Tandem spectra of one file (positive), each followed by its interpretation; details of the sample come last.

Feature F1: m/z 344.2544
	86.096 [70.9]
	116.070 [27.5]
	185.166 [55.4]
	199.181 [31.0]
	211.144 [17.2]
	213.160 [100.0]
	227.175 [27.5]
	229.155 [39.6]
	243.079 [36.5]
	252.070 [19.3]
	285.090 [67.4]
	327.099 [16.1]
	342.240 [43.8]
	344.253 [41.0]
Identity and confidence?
Ion C17H34N3O4+, likely [M+H]+ of C17H33N3O4; structure open. A better scan would help confirm this. Elutes at 174 s.
Annotated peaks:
  344.253 C17H34N3O4+ precursor
  229.155 C11H21N2O3+
  227.175 C12H23N2O2+
  213.160 C11H21N2O2+
  211.144 C11H19N2O2+
  199.181 C11H23N2O+
  185.166 C10H21N2O+
  116.070 C5H10NO2+
  86.096 C5H12N+
Possible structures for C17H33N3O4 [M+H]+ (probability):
  Val-Ile-Ile, CCC(C)C(NC(=O)C(NC(=O)C(N)C(C)C)C(C)CC)C(=O)O (0.25)
  Val-Ile-Leu, CCC(C)C(NC(=O)C(N)C(C)C)C(=O)NC(CC(C)C)C(=O)O (0.05)
  Ile-Val-Ile, CCC(C)C(N)C(=O)NC(C(=O)NC(C(=O)O)C(C)CC)C(C)C (0.03)
  Ile-Val-Leu, CCC(C)C(N)C(=O)NC(C(=O)NC(CC(C)C)C(=O)O)C(C)C (0.03)
  Leu-Val-Ile, CCC(C)C(NC(=O)C(NC(=O)C(N)CC(C)C)C(C)C)C(=O)O (0.03)
  something else (0.61)

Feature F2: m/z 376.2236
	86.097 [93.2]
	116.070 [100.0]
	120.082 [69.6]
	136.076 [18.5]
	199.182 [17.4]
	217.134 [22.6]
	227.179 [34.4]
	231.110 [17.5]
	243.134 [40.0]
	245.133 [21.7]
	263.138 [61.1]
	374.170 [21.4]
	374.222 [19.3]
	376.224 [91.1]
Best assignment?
Ion C20H30N3O4+, likely [M+H]+ of C20H29N3O4; structure open. Elutes at 174 s.
Annotated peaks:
  376.224 C20H30N3O4+ precursor
  263.138 C14H19N2O3+
  245.133 C19H17+
  243.134 C11H19N2O4+
  227.179 C17H23+
  217.134 C13H17N2O+
  199.182 C11H23N2O+
  136.076 C8H10NO+
  120.082 C8H10N+
  116.070 C5H10NO2+
  86.097 C5H12N+
Possible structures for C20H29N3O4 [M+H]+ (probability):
  Ile-Phe-Pro, CCC(C)C(N)C(=O)NC(Cc1ccccc1)C(=O)N1CCCC1C(=O)O (0.20)
  Leu-Phe-Pro, CC(C)CC(N)C(=O)NC(Cc1ccccc1)C(=O)N1CCCC1C(=O)O (0.18)
  Phe-Ile-Pro, CCC(C)C(NC(=O)C(N)Cc1ccccc1)C(=O)N1CCCC1C(=O)O (0.09)
  Phe-Leu-Pro, CC(C)CC(NC(=O)C(N)Cc1ccccc1)C(=O)N1CCCC1C(=O)O (0.05)
  something else (0.48)

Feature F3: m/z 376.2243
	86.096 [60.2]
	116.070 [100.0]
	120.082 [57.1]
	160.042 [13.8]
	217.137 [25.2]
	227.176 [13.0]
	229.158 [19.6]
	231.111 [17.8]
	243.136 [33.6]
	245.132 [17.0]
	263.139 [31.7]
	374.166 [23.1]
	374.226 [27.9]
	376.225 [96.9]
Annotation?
Ion C20H30N3O4+, likely [M+H]+ of C20H29N3O4; structure open. Elutes at 175 s.
Annotated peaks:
  376.225 C20H30N3O4+ precursor
  263.139 C14H19N2O3+
  231.111 C13H15N2O2+
  229.158 C16H21O+
  227.176 C12H23N2O2+
  120.082 C8H10N+
  116.070 C5H10NO2+
  86.096 C5H12N+
Possible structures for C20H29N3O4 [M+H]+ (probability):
  Ile-Phe-Pro, CCC(C)C(N)C(=O)NC(Cc1ccccc1)C(=O)N1CCCC1C(=O)O (0.20)
  Leu-Phe-Pro, CC(C)CC(N)C(=O)NC(Cc1ccccc1)C(=O)N1CCCC1C(=O)O (0.18)
  Phe-Ile-Pro, CCC(C)C(NC(=O)C(N)Cc1ccccc1)C(=O)N1CCCC1C(=O)O (0.08)
  Phe-Leu-Pro, CC(C)CC(NC(=O)C(N)Cc1ccccc1)C(=O)N1CCCC1C(=O)O (0.08)
  something else (0.46)

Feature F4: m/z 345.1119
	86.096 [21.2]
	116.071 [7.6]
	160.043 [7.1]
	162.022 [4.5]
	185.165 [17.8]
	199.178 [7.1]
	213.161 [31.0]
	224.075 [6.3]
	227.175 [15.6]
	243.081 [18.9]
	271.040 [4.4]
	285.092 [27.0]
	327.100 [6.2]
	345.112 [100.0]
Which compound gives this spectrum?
Ion formula probably C14H21N2O6S+. Elutes at 176 s.
Annotated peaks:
  345.112 C14H21N2O6S+ precursor
  327.100 C14H19N2O5S+ (H2O lost)
  285.092 C12H17N2O4S+ (C2H4O2 lost)
  271.040 C10H11N2O5S+ (C4H10O lost)
  243.081 C10H15N2O3S+
  224.075 C11H14NO2S+
  213.161 C11H21N2O2+
  162.022 C5H8NO3S+
  160.043 C6H10NO2S+
  116.071 C5H10NO2+
  86.096 C5H12N+

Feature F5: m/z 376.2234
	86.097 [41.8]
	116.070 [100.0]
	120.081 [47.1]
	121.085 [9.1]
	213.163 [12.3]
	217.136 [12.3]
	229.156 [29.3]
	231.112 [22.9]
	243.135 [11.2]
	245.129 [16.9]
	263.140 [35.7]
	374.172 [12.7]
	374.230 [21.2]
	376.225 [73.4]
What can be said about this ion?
Ion formula probably C20H30N3O4+. Elutes at 176 s.
Annotated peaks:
  376.225 C20H30N3O4+ precursor
  263.140 C14H19N2O3+
  245.129 C14H17N2O2+
  243.135 C11H19N2O4+
  231.112 C13H15N2O2+
  229.156 C11H21N2O3+
  217.136 C13H17N2O+
  213.163 C16H21+
  120.081 C8H10N+
  116.070 C5H10NO2+
  86.097 C5H12N+
Possible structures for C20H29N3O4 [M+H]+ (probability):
  Ile-Phe-Pro, CCC(C)C(N)C(=O)NC(Cc1ccccc1)C(=O)N1CCCC1C(=O)O (0.20)
  Leu-Phe-Pro, CC(C)CC(N)C(=O)NC(Cc1ccccc1)C(=O)N1CCCC1C(=O)O (0.16)
  Phe-Leu-Pro, CC(C)CC(NC(=O)C(N)Cc1ccccc1)C(=O)N1CCCC1C(=O)O (0.08)
  Phe-Ile-Pro, CCC(C)C(NC(=O)C(N)Cc1ccccc1)C(=O)N1CCCC1C(=O)O (0.05)
  something else (0.51)

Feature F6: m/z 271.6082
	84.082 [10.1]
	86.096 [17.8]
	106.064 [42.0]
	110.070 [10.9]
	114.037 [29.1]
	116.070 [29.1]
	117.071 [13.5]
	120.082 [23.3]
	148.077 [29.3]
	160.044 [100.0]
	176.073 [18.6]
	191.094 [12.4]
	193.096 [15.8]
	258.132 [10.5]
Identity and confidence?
Formula: undetermined. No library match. Elutes at 177 s.

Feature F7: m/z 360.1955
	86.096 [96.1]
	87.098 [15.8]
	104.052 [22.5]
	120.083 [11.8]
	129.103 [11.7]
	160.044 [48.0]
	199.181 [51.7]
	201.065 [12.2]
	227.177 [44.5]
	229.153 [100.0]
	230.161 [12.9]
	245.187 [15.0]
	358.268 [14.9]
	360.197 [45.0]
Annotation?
Ion C16H30N3O4S+, likely [M+H]+ of C16H29N3O4S; structure open. A better scan would help confirm this. Elutes at 177 s.
Annotated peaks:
  360.197 C16H30N3O4S+ precursor
  245.187 C12H25N2O3+
  229.153 C11H21N2O3+
  227.177 C12H23N2O2+
  199.181 C11H23N2O+
  160.044 C6H10NO2S+
  129.103 C6H13N2O+
  120.083 C8H10N+
  104.052 C4H10NS+
  86.096 C5H12N+

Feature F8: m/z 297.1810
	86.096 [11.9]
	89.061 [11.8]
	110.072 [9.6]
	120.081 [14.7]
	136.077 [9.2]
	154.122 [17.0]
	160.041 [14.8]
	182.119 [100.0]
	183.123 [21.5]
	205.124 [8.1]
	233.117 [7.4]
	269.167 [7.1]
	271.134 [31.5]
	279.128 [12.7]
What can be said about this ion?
Ion C15H25N2O4+, likely [M+H]+ of C15H24N2O4; structure open. A better scan would help confirm this. Elutes at 177 s.
Annotated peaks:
  233.117 C14H17O3+ (CH8N2O lost)
  205.124 C13H17O2+ (C2H8N2O2 lost)
  182.119 C10H16NO2+
  160.041 C9H6NO2+
  154.122 C9H16NO+
  136.077 C8H10NO+
  120.081 C8H10N+
  86.096 C5H12N+

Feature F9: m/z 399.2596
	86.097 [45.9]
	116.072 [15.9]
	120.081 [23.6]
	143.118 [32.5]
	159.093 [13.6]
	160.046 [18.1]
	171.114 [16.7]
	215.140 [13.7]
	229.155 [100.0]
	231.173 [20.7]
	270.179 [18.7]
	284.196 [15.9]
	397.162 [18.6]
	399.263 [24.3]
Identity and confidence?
Ion C19H35N4O5+, likely [M+H]+ of C19H34N4O5; structure open. Elutes at 178 s.
Annotated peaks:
  399.263 C19H35N4O5+ precursor
  284.196 C14H26N3O3+
  270.179 C13H24N3O3+
  229.155 C11H21N2O3+
  215.140 C10H19N2O3+
  171.114 C8H15N2O2+
  159.093 C10H11N2+
  143.118 C7H15N2O+
  120.081 C8H10N+
  116.072 C5H10NO2+
  86.097 C5H12N+

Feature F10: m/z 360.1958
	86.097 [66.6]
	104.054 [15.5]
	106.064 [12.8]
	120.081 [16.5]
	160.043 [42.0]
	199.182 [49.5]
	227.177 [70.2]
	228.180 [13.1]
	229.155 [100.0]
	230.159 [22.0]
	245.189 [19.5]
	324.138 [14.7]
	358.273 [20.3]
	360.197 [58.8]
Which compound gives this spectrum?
Ion C16H30N3O4S+, likely [M+H]+ of C16H29N3O4S; structure open. Elutes at 179 s.
Annotated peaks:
  360.197 C16H30N3O4S+ precursor
  229.155 C11H21N2O3+
  227.177 C12H23N2O2+
  199.182 C11H23N2O+
  160.043 C6H10NO2S+
  120.081 C8H10N+
  106.064 C7H8N+
  104.054 C4H10NS+
  86.097 C5H12N+
Possible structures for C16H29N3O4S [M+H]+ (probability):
  Met-Pro-Ile, CCC(C)C(NC(=O)C1CCCN1C(=O)C(N)CCSC)C(=O)O (0.15)
  Met-Pro-Leu, CSCCC(N)C(=O)N1CCCC1C(=O)NC(CC(C)C)C(=O)O (0.05)
  something else (0.80)

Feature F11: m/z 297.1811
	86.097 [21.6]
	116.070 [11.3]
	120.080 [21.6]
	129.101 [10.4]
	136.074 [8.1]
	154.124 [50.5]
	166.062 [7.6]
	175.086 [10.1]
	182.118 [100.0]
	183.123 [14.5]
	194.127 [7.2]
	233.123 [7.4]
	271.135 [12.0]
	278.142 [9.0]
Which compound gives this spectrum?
Ion formula probably C15H25N2O4+. Elutes at 179 s.
Annotated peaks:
  182.118 C10H16NO2+
  154.124 C9H16NO+
  129.101 C6H13N2O+
  120.080 C8H10N+
  116.070 C5H10NO2+
  86.097 C5H12N+

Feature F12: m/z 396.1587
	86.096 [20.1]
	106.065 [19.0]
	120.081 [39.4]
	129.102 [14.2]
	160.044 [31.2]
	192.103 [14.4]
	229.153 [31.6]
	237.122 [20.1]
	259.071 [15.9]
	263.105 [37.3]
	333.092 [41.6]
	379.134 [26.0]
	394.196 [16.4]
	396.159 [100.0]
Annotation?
Precursor loses NH3 to 379.134. Tentative formulas, best first: C18H26N3O5S+ (score 0.67, explains 95%). Under C18H26N3O5S+: peaks explained: 379.134 C18H23N2O5S+, 333.092 C16H17N2O4S+, 259.071 C13H11N2O4+, 237.122 C12H17N2O3+, 229.153 C11H21N2O3+, 192.103 C11H14NO2+, 160.044 C6H10NO2S+, 129.102 C6H13N2O+, 120.081 C8H10N+, 106.065 C7H8N+, 86.096 C5H12N+. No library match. Elutes at 179 s.

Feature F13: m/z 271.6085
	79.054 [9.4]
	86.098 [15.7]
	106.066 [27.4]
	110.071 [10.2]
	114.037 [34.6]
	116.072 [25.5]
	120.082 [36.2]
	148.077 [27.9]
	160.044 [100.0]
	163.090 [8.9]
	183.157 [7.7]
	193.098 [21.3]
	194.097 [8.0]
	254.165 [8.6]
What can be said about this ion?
Formula: undetermined. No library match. Elutes at 179 s.

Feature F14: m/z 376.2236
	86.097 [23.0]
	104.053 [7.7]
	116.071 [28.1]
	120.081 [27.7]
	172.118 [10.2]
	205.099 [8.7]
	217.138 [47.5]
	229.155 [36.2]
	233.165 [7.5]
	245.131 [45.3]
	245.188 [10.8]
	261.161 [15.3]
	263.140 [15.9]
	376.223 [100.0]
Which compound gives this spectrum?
Ion C20H30N3O4+, likely [M+H]+ of C20H29N3O4; structure open. A better scan would help confirm this. Elutes at 180 s.
Annotated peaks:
  376.223 C20H30N3O4+ precursor
  263.140 C14H19N2O3+
  261.161 C15H21N2O2+
  245.188 C12H25N2O3+
  233.165 C14H21N2O+
  229.155 C11H21N2O3+
  205.099 C11H13N2O2+
  120.081 C8H10N+
  116.071 C5H10NO2+
  86.097 C5H12N+
Possible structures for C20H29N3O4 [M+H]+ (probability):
  Phe-Pro-Ile, CCC(C)C(NC(=O)C1CCCN1C(=O)C(N)Cc1ccccc1)C(=O)O (0.10)
  Leu-Pro-Phe, CC(C)CC(N)C(=O)N1CCCC1C(=O)NC(Cc1ccccc1)C(=O)O (0.05)
  Ile-Phe-Pro, CCC(C)C(N)C(=O)NC(Cc1ccccc1)C(=O)N1CCCC1C(=O)O (0.04)
  Leu-Phe-Pro, CC(C)CC(N)C(=O)NC(Cc1ccccc1)C(=O)N1CCCC1C(=O)O (0.04)
  something else (0.77)

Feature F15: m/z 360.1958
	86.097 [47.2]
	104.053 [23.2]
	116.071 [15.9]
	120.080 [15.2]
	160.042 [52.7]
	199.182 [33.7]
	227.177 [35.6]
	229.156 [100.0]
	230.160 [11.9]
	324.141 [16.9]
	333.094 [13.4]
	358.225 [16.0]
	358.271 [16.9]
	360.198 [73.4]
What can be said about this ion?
Ion C16H30N3O4S+, likely [M+H]+ of C16H29N3O4S; structure open. A better scan would help confirm this. Elutes at 180 s.
Annotated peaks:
  360.198 C16H30N3O4S+ precursor
  229.156 C11H21N2O3+
  227.177 C12H23N2O2+
  199.182 C11H23N2O+
  160.042 C6H10NO2S+
  120.080 C8H10N+
  116.071 C5H10NO2+
  104.053 C4H10NS+
  86.097 C5H12N+

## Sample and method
Organism or sample type: Mus musculus
Instrument: maXis
Preparation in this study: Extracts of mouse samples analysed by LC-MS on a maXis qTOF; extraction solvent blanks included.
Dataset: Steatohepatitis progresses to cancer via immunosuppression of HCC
